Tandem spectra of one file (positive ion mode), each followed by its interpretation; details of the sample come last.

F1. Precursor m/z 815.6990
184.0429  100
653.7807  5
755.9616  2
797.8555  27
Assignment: Tentatively the lipid SM 42:1;O2 (C47H96N2O6P, [M]+). Estimated probability 0.59. Retention time: 1480 s.

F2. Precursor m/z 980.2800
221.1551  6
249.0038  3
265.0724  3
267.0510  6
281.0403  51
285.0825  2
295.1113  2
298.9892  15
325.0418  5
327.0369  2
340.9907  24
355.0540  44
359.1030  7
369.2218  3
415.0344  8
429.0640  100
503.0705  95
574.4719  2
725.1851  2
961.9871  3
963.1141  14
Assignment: Likely siloxane background ion. A better scan would help confirm this. Estimated probability 0.92. Retention time: 1482 s.

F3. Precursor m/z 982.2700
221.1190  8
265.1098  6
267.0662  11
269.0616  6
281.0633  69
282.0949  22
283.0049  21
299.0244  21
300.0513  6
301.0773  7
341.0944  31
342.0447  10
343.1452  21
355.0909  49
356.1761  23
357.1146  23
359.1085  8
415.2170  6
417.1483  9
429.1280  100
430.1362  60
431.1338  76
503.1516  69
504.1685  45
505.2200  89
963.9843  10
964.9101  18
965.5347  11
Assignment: Likely siloxane background ion. A better scan would help confirm this. Estimated probability 0.92. Retention time: 1482 s.

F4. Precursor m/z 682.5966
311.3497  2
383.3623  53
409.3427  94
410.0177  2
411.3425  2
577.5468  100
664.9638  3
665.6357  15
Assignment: Composition C41H80NO6+; not identified further. A better scan would help confirm this. Retention time: 1486 s.

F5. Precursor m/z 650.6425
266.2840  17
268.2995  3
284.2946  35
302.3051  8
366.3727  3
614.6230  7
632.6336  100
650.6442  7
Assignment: Neutral losses: H2O to 632.6336. Tentatively the lipid Cer 42:1;O2 (C42H83NO3, [M+H]+). Estimated probability 0.67. Retention time: 1486 s.

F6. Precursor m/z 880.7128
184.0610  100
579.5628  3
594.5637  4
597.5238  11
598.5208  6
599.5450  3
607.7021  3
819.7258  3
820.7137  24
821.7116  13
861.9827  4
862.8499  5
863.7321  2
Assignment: Tentatively the lipid PC O-44:4 (C52H98NO7P, [M+H]+). A better scan would help confirm this. Estimated probability 0.68. Retention time: 1490 s.

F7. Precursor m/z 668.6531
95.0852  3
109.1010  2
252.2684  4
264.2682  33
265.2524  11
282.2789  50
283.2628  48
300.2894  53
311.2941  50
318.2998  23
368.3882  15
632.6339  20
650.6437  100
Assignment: Neutral losses: H2O to 650.6437, 2 H2O to 632.6339. Probably Cer 42:0;O3, C42H85NO4, as [M+H]+. Estimated probability 0.75. Retention time: 1492 s.

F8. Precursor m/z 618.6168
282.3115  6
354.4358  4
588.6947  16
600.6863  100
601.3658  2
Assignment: Likely inorganic or metal-containing ion. A better scan would help confirm this. Estimated probability 0.78. Retention time: 1497 s.

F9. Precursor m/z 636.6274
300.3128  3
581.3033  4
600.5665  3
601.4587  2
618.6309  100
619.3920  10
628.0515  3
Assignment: Composition C41H82NO3+; not identified further. A better scan would help confirm this. Much of the strong signal is not assigned to this ion. Retention time: 1498 s.

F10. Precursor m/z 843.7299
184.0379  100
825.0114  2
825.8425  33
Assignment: Composition C49H100N2O6P+; not identified further. A better scan would help confirm this. Retention time: 1506 s.

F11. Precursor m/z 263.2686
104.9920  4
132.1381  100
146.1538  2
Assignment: Best ion formula, uncertain: C14H35N2O2+. Estimated probability 0.74. Retention time: 1512 s.

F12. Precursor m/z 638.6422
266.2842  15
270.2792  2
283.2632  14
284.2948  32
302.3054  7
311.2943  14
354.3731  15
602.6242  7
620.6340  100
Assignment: Neutral losses: H2O to 620.6340. Probably Cer 41:0;O2, C41H83NO3, as [M+H]+. Estimated probability 0.82. Retention time: 1514 s.

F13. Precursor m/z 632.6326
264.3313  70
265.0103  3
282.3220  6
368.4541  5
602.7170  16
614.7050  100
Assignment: Best ion formula, uncertain: C42H82NO2+. A better scan would help confirm this. Much of the strong signal is not assigned to this ion. Retention time: 1520 s.

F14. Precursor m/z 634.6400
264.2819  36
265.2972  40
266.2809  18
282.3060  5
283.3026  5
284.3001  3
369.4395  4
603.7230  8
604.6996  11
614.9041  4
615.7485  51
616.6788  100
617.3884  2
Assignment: Best ion formula, uncertain: C42H82NO2+. What was isolated is the M+2 isotope of that ion. Retention time: 1521 s.

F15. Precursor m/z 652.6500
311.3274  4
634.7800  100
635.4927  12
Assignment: Best ion formula, uncertain: C42H84NO3+. What was isolated is the M+2 isotope of that ion. Retention time: 1524 s.

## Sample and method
Mass spectrometer: LTQ Velos ETD
This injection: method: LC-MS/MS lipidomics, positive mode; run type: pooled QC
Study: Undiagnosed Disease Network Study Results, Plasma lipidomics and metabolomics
